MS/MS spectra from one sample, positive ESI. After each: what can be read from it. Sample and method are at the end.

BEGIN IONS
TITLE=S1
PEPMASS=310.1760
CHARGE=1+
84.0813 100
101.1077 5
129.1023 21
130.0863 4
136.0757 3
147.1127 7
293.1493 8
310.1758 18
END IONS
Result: [M+H]+ of C15H23N3O4; a weak lead is H-Lys-Tyr-OH, NCCCCC(N)C(=O)NC(Cc1ccc(O)cc1)C(=O)O or something close to it. Class: Carboxylic acids and derivatives. tR 1.7 min.
Peaks: 84.0813 C5H10N+; 101.1077 C5H13N2+; 129.1023 C6H13N2O+; 147.1127 C6H15N2O2+; 293.1493 C15H21N2O4+ (loss of NH3); 310.1758 C15H24N3O4+ (precursor)
Ranked candidates for C15H23N3O4 [M+H]+: H-Lys-Tyr-OH, NCCCCC(N)C(=O)NC(Cc1ccc(O)cc1)C(=O)O: 0.58; tyrosyllysine, NCCCCC(NC(=O)C(N)Cc1ccc(O)cc1)C(=O)O: 0.07; not listed: 0.35

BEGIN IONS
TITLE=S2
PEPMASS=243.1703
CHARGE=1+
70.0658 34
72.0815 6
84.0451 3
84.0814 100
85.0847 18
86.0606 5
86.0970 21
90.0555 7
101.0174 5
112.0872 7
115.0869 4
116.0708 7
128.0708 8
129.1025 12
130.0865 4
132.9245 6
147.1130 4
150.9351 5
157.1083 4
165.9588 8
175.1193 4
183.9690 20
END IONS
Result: Ion C12H23N2O3+, likely [M+H]+ of C12H22N2O3; structure open. Class: Carboxylic acids and derivatives. tR 1.7 min.
Peaks: 70.0658 C4H8N+; 72.0815 C4H10N+; 84.0814 C5H10N+; 86.0606 C4H8NO+; 86.0970 C5H12N+; 90.0555 C3H8NO2+; 115.0869 C5H11N2O+; 116.0708 C5H10NO2+; 128.0708 C6H10NO2+; 129.1025 C6H13N2O+; 130.0865 C6H12NO2+

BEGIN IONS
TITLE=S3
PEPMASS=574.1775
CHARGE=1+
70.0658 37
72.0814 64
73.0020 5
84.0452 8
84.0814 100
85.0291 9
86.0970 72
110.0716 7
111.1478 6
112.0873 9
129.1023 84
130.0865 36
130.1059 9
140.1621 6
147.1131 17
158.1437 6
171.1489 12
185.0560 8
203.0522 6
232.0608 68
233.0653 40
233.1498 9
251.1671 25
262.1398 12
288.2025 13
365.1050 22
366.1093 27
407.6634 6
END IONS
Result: Fragments with one fitting formula: 147.1131 C6H15N2O2+, 130.0865 C6H12NO2+, 129.1023 C6H13N2O+, 112.0873 C5H10N3+, 110.0716 C5H8N3+, 86.0970 C5H12N+, 85.0291 C4H5O2+, 84.0814 C5H10N+, 72.0814 C4H10N+, 70.0658 C4H8N+. Formula: undetermined. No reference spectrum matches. tR 1.7 min.

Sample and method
Study design: Streptomyces clavuligerus wild type and strains overexpressing frr, rpsL or rpsL variants (K88E, L90K, R94G) were grown on solid media and extracted with methanol or ethyl acetate. Untargeted LC-MS/MS and molecular networking were used to find specialized metabolites, including ones from silent gene clusters.
Run type: blank
Study: Streptomyces clavuligerus Lab
